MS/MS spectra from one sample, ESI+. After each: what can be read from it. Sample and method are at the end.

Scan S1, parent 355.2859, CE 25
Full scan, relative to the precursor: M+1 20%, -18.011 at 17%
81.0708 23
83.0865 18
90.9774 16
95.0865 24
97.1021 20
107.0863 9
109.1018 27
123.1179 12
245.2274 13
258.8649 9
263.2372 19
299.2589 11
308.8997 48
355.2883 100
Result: Composition C21H39O4+; not identified further. Eluted at 0.4 min.

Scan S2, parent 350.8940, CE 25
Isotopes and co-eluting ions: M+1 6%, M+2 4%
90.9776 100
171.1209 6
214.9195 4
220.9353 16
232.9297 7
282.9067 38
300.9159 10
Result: Likely inorganic or metal-containing ion. Eluted at 0.4 min.

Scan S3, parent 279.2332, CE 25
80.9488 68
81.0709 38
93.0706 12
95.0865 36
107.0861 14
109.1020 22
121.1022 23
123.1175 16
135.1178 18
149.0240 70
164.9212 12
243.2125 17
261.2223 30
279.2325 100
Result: Composition C18H31O2+; not identified further. Likely class: Fatty Acyls. The spectrum may be mixed. Eluted at 0.4 min.

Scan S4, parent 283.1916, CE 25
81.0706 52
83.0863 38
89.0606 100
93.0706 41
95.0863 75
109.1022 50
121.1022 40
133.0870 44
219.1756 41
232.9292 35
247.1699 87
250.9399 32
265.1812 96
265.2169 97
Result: Likely formula C16H26O4 ([M+H]+, ion C16H27O4+). The spectrum may be mixed. Eluted at 0.4 min.

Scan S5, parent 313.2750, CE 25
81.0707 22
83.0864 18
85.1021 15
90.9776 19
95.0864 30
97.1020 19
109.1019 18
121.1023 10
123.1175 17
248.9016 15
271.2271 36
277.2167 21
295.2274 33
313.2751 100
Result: Composition C19H37O3+; not identified further. Possibly formed in the source. The spectrum may be mixed. Eluted at 0.4 min.

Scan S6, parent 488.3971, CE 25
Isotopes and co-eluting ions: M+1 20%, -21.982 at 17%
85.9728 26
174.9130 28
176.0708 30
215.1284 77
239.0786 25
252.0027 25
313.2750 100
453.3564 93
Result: Composition C27H54NO6+; not identified further. This scan alone may not settle the call. Eluted at 0.4 min.

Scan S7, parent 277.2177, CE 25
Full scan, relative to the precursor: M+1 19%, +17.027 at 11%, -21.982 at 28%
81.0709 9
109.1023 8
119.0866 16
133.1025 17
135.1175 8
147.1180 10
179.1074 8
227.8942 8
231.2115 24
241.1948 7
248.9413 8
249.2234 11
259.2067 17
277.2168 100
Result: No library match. Formula: undetermined. Losses from the precursor: CO to 249.2234. By mass alone: 147.1180 C11H15+, 135.1175 C10H15+, 133.1025 C10H13+, 119.0866 C9H11+, 81.0709 C6H9+. Eluted at 0.4 min.

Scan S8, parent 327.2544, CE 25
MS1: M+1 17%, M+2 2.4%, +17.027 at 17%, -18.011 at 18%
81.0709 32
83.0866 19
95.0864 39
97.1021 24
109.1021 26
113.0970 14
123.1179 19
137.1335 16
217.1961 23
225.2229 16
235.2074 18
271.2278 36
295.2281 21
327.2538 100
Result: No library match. Formula: undetermined. Losses from the precursor: CH4O to 295.2281. By mass alone: 123.1179 C9H15+, 109.1021 C8H13+, 97.1021 C7H13+, 95.0864 C7H11+, 81.0709 C6H9+. Eluted at 0.4 min.

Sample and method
Source: Mus musculus
MS platform: Thermo Q Exactive Plus Orbitrap
Study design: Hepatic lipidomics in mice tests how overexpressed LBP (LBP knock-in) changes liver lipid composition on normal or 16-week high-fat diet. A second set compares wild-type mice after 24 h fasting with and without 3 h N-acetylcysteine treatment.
Material: liver
Time: 16 weeks
Treatment: normal diet
Method: positive mode, reversed phase C18
Genotype: wild type
Dataset: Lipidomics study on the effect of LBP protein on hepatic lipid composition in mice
